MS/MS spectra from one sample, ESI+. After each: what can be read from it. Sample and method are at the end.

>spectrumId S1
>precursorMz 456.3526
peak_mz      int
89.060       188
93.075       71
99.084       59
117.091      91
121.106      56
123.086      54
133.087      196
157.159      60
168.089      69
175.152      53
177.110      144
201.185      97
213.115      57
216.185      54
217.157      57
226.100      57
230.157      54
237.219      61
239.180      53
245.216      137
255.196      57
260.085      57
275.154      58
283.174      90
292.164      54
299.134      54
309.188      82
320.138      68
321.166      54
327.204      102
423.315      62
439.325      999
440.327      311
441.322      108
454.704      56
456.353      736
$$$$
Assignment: Mass differences fit NH3 to 439.325. Small ions: 133.087 C6H13O3+, 89.060 C4H9O2+. Commonly read as 133.087 (polyethylene glycol unit), 89.060 (polyethylene glycol unit), though other structures fit. RT = 5.5 min

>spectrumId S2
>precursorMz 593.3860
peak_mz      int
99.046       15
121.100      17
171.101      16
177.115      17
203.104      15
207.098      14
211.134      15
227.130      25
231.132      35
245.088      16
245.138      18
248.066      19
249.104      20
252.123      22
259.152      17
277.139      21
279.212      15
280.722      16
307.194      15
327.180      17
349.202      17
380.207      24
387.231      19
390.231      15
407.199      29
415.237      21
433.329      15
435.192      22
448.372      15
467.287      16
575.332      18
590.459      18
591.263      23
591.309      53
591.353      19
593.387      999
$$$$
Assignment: Ion formula probably C28H58NaO11+. This ion alone may not settle the call. RT = 5.5 min

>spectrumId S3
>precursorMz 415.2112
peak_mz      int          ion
91.054       60           C7H7+
96.091       59
99.046       102
107.089      91
111.041      65
111.080      56           C7H11O+
119.087      999          C9H11+
120.090      231
127.077      59
129.057      60
135.081      309          C9H11O+
137.101      62
142.094      71
147.064      60
162.130      65
195.126      60
227.125      77
239.130      62
239.167      59
244.115      84
246.113      60
275.213      65
280.152      64
283.229      65
285.206      60
289.178      56           C18H25O3+
311.261      64
343.185      66
348.724      59
357.132      58           C20H21O6+
395.327      102
396.237      61
396.302      68
399.229      56
413.334      59
415.214      371          precursor
$$$$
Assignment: Ion formula probably C24H31O6+. Estimated probability 0.66. RT = 5.5 min

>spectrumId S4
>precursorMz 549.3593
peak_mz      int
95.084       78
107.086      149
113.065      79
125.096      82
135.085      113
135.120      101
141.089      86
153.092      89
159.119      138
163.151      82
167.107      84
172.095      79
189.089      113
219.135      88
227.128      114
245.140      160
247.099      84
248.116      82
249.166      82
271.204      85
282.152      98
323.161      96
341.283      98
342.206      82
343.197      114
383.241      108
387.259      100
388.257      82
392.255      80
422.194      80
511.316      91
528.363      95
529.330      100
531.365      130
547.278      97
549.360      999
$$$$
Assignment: Ion formula probably C26H54NaO10+. This ion alone may not settle the call. RT = 5.5 min

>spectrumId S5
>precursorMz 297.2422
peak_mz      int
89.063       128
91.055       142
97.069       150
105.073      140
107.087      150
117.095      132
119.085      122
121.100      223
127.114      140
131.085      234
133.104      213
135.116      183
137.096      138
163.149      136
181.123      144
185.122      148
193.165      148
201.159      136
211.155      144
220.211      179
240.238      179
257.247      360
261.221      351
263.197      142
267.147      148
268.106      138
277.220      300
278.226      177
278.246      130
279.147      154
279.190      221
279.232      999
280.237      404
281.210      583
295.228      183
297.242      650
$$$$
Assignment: Composition C18H33O3+; not identified further. RT = 5.5 min

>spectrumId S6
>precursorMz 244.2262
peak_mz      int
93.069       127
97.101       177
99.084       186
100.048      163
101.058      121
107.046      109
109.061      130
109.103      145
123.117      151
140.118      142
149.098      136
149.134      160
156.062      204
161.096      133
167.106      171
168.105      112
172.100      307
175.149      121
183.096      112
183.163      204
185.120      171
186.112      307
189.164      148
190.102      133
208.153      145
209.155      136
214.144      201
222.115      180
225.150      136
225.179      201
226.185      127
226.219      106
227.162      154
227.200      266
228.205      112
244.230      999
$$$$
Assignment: Mass differences fit NH3 to 227.200. Small ions: 97.101 C7H13+. RT = 5.6 min

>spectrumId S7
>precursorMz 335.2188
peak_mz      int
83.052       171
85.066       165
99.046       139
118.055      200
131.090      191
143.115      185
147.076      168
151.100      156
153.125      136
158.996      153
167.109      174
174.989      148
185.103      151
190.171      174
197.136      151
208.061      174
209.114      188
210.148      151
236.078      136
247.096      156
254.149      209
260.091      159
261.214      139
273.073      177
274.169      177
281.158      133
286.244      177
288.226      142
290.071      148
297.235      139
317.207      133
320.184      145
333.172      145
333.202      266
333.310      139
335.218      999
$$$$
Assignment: Ion formula probably C18H32NaO4+. This scan alone may not settle the call. Much of the strong signal is not assigned to this ion. RT = 5.6 min

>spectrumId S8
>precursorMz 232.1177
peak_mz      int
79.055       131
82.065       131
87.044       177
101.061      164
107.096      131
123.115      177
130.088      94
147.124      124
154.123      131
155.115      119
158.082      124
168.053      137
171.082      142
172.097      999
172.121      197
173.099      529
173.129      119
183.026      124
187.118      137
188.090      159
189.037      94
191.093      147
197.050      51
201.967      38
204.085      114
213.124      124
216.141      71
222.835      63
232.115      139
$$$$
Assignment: Ion formula probably C10H18NO5+. This scan alone may not settle the call. RT = 5.6 min

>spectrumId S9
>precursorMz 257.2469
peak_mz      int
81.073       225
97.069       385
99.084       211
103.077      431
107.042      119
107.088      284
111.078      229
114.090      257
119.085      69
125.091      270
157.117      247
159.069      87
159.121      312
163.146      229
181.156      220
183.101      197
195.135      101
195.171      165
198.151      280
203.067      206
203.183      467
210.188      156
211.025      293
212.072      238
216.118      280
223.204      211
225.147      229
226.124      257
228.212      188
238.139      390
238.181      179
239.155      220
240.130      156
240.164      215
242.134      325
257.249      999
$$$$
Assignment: Ion formula probably C16H33O2+. This scan alone may not settle the call. Much of the strong signal is not assigned to this ion. RT = 5.6 min

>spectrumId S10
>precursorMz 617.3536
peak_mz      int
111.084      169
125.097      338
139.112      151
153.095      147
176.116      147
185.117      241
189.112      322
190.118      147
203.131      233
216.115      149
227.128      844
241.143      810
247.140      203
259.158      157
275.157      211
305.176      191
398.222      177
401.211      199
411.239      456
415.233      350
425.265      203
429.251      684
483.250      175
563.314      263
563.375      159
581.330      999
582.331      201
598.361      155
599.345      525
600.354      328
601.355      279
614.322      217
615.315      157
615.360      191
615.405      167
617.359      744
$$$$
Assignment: Mass differences fit H2O to 599.345, 2 H2O to 581.330. Small ions: 139.112 C9H15O+. RT = 5.7 min

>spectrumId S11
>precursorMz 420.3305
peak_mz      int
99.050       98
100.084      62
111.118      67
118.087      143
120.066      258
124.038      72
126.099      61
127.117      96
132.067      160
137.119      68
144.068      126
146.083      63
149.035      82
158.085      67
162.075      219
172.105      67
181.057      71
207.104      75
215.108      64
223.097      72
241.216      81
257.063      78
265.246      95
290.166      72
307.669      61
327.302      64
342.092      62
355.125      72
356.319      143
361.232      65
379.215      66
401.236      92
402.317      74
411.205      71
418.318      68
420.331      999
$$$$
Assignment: Small ions: 132.067 C5H10NO3+, 120.066 C4H10NO3+, 118.087 C5H12NO2+, 111.118 C8H15+. RT = 5.7 min

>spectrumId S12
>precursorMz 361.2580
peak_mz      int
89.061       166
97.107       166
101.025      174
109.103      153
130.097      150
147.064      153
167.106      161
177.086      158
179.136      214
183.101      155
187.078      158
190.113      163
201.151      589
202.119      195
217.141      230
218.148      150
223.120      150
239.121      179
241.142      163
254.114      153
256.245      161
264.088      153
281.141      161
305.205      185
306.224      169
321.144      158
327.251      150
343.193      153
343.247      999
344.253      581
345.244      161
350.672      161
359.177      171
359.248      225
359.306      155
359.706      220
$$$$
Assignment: Ion formula probably C19H37O6+. This scan alone may not settle the call. Much of the strong signal is not assigned to this ion. RT = 5.7 min

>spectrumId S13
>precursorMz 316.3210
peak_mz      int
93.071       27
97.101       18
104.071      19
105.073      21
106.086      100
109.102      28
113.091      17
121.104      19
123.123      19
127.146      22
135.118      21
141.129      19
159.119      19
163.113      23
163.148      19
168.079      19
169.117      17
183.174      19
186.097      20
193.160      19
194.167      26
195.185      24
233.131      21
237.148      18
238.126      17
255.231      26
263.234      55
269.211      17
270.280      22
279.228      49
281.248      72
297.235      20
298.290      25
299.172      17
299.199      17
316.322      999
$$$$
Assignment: Ion formula probably C19H42NO2+. This scan alone may not settle the call. RT = 5.7 min

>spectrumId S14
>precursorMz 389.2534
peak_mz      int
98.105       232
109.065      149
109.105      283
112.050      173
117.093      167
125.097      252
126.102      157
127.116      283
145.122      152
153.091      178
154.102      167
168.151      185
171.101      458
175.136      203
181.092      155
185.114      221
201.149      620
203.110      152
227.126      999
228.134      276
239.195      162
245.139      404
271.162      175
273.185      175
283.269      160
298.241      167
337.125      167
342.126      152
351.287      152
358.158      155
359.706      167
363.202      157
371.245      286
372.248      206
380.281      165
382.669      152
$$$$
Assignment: Ion formula probably C20H37O7+. Much of the strong signal is not assigned to this ion. RT = 5.7 min

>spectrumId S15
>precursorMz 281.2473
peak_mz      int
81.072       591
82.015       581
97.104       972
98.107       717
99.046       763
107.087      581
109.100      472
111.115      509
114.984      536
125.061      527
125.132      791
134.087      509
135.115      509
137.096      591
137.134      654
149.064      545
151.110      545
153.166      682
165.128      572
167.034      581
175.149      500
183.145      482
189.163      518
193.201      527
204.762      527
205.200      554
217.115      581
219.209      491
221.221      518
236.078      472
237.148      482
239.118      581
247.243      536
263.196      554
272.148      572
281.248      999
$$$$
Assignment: Ion formula probably C18H33O2+. Much of the strong signal is not assigned to this ion. RT = 5.7 min

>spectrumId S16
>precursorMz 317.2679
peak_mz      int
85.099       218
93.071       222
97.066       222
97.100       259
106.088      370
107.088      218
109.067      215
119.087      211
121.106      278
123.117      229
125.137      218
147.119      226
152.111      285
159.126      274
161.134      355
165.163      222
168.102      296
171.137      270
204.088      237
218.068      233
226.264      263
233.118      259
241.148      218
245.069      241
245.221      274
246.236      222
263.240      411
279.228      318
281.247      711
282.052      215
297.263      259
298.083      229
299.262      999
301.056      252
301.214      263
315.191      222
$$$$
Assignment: Ion formula probably C18H37O4+. Much of the strong signal is not assigned to this ion. RT = 5.7 min

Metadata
Source: Homo sapiens
Acquired on: maXis
Study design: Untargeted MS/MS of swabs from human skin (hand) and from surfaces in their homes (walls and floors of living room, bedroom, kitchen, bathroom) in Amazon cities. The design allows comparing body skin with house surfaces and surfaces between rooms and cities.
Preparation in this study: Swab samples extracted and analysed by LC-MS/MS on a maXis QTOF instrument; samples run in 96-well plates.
Material: skin of right hand
Study: Amazon skin and environmental samples
